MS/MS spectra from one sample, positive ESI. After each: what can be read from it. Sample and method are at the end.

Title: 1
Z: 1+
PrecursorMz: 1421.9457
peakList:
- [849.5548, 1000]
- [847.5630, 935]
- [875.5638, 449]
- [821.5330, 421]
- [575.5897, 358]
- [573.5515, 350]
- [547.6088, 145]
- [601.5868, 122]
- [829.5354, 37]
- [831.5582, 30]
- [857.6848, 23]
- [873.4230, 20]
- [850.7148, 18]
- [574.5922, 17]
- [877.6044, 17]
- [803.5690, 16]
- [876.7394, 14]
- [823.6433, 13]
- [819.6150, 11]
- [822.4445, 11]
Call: Tentative composition C77H140NaO17P2+. Another ion of the same compound would help confirm this. Some main peaks are unassigned, so the spectrum may be mixed. It comes off at 1487 s.

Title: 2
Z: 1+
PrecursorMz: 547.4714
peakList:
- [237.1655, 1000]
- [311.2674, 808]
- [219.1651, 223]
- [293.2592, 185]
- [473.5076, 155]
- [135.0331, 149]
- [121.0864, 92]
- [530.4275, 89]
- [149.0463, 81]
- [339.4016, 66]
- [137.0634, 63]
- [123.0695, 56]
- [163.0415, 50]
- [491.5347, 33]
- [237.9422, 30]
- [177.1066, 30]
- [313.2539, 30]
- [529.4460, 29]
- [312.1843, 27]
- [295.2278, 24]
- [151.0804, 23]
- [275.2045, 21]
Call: Ion formula C35H63O4+; adduct and structure open. A better scan would help confirm this. Some main peaks are unassigned, so the spectrum may be mixed. It comes off at 1489 s.

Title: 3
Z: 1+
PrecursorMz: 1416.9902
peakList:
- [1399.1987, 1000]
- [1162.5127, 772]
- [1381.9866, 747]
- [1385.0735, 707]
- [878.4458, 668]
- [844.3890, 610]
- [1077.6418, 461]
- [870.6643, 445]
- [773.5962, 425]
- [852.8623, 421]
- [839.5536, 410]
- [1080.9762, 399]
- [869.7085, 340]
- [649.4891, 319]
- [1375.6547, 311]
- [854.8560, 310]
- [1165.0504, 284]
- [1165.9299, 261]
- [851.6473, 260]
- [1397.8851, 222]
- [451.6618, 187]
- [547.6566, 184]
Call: Tentative composition C77H144NO17P2+. A better scan would help confirm this. It comes off at 1492 s.

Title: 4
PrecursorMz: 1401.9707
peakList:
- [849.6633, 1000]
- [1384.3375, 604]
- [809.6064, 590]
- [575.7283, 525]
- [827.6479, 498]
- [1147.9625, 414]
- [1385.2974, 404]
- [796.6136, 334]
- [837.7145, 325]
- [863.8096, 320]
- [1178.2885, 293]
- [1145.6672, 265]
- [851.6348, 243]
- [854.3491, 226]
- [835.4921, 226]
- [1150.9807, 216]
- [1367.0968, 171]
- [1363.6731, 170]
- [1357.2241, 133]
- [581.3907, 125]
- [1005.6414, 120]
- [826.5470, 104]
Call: Tentative composition C77H143O17P2+. Another ion of the same compound would help confirm this. It comes off at 1495 s.

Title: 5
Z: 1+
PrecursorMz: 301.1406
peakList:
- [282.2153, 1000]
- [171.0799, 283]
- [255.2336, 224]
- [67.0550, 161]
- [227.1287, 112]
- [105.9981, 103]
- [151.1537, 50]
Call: Tentative composition C16H22NaO4+. A better scan would help confirm this. It comes off at 1497 s.

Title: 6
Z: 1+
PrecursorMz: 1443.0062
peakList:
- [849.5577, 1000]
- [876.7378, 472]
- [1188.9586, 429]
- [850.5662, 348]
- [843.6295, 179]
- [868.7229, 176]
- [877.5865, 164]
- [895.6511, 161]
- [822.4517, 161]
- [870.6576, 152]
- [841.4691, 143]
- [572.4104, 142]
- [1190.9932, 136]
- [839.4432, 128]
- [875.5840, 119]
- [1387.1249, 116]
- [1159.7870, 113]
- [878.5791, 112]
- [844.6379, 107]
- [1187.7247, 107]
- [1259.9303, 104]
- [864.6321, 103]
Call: Tentative composition C79H146NO17P2+. Some main peaks are unassigned, so the spectrum may be mixed. It comes off at 1498 s.

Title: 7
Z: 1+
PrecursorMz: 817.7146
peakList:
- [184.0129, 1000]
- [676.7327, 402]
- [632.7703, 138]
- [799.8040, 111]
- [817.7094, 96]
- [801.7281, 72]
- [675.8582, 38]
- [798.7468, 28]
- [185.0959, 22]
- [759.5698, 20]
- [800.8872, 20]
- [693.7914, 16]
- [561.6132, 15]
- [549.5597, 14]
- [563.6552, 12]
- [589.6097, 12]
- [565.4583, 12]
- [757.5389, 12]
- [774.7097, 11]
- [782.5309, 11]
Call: Tentatively the lipid SM 42:0;O2 (C47H97N2O6P, [M+H]+). Another ion of the same compound would help confirm this. Estimated probability 0.56. It comes off at 1500 s.

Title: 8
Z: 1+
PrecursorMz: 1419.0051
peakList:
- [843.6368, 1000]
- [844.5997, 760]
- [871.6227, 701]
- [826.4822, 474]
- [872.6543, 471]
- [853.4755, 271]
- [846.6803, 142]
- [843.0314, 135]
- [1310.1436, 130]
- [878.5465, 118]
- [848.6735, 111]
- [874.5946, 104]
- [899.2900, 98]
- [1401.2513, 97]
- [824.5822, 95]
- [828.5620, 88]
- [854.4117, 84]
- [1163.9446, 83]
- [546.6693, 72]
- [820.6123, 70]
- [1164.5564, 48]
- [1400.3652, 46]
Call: Tentative composition C77H146NO17P2+. Some main peaks are unassigned, so the spectrum may be mixed. It comes off at 1502 s.

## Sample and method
Organism or sample type: Homo sapiens
Mass spectrometer: LTQ Orbitrap Velos
Strain: Huh7 cell line
Dose: 30 uM
Method: positive ion mode lipidomics, LC-MS/MS
Material: cultured cells (lipid extract)
Time: 72 h
Data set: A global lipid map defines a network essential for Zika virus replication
